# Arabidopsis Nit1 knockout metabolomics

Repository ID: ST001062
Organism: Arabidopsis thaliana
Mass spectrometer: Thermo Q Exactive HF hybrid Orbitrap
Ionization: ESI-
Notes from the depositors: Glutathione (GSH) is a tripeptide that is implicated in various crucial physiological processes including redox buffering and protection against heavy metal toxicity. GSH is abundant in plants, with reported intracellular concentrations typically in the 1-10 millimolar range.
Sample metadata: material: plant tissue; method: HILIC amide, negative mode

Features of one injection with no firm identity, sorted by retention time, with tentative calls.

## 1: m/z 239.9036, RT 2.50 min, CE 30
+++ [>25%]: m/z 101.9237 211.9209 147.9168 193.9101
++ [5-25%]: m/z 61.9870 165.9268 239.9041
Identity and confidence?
Reads as inorganic or metal-containing ion.

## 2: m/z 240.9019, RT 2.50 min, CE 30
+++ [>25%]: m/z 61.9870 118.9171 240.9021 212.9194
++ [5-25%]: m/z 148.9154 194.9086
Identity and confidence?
Reads as inorganic or metal-containing ion.

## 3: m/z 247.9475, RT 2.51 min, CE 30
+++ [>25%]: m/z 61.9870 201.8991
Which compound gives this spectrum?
Reads as inorganic or metal-containing ion.

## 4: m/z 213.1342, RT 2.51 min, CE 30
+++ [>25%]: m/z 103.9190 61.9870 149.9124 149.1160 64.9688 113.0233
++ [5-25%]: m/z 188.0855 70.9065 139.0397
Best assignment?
Neutral losses: CH2O2 + H2O to 149.1160. Low-mass fragments fit 149.1160 C7H17O3-.

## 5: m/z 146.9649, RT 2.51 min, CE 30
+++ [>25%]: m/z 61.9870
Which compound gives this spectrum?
Reads as inorganic or metal-containing ion.

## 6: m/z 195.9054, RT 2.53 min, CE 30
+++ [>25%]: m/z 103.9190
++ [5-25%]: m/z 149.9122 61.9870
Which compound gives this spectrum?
Reads as inorganic or metal-containing ion.

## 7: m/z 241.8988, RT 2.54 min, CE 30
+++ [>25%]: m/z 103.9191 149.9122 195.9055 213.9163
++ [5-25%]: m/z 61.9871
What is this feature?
Reads as inorganic or metal-containing ion.

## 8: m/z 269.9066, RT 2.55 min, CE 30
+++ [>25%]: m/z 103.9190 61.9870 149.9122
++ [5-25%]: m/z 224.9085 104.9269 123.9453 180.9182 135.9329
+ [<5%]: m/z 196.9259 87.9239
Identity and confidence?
Reads as inorganic or metal-containing ion.

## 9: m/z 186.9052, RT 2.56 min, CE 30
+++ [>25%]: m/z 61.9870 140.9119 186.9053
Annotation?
Reads as inorganic or metal-containing ion.

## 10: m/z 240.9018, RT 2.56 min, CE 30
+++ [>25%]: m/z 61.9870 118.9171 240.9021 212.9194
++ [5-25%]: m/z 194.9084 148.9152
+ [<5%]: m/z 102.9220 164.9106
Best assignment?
Reads as inorganic or metal-containing ion.

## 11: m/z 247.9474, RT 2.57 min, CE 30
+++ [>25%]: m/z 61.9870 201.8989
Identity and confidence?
Reads as inorganic or metal-containing ion.

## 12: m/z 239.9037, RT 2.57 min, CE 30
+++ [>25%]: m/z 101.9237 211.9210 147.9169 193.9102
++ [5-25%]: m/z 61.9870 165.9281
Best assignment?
Reads as inorganic or metal-containing ion.

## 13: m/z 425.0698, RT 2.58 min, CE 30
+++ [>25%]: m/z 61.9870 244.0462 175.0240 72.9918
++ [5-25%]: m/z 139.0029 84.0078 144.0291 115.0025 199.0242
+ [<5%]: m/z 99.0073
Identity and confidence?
Low-mass fragments fit 115.0025 C4H3O4-, 84.0078 C3H2NO2-, 72.9918 C2HO3-. Tentative formulas, best first: C14H21N2O9S2- 0.24.

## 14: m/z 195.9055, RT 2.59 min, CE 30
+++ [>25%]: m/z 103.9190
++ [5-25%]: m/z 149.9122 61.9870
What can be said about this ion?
Reads as inorganic or metal-containing ion.

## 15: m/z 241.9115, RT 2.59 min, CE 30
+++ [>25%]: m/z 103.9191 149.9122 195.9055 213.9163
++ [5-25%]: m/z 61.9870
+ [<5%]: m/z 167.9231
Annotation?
Reads as inorganic or metal-containing ion. The spectrum may be mixed.

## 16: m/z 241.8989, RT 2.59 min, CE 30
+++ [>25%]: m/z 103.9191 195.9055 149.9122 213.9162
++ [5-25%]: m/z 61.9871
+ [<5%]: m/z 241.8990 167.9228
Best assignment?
Reads as inorganic or metal-containing ion.

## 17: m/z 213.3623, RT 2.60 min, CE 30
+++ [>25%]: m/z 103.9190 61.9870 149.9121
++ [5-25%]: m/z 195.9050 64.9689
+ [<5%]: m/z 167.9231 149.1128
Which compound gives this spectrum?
Reads as inorganic or metal-containing ion.

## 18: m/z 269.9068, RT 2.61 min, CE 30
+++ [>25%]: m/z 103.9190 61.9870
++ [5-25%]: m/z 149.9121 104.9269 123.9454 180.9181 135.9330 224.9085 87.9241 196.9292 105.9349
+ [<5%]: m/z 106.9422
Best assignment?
Reads as inorganic or metal-containing ion.

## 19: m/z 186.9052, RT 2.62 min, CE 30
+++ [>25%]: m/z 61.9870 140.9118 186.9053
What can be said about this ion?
Reads as inorganic or metal-containing ion.

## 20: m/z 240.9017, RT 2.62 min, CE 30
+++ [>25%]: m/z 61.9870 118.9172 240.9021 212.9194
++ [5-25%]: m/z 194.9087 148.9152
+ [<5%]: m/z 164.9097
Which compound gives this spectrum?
Reads as inorganic or metal-containing ion.

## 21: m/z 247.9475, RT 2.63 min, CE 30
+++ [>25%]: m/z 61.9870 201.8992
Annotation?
Reads as inorganic or metal-containing ion.

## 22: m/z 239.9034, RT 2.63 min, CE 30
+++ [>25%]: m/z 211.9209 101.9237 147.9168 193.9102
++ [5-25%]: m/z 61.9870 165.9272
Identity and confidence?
Reads as inorganic or metal-containing ion.

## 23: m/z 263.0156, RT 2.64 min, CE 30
+++ [>25%]: m/z 61.9870
++ [5-25%]: m/z 99.0076 [C4H3O3-] 112.9868 [C4HO4-] 173.0085 [C6H5O6- loss of CH2N2O3] 72.9917 [C2HO3-] 117.0178 [C4H5O4-]
What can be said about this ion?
Best ion formula, uncertain: C7H7N2O9-.

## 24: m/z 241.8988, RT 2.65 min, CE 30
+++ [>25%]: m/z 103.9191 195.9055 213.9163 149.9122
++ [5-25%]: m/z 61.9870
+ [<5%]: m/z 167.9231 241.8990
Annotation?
Reads as inorganic or metal-containing ion.

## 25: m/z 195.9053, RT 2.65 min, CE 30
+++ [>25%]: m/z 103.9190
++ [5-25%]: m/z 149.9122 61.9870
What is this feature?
Reads as inorganic or metal-containing ion.
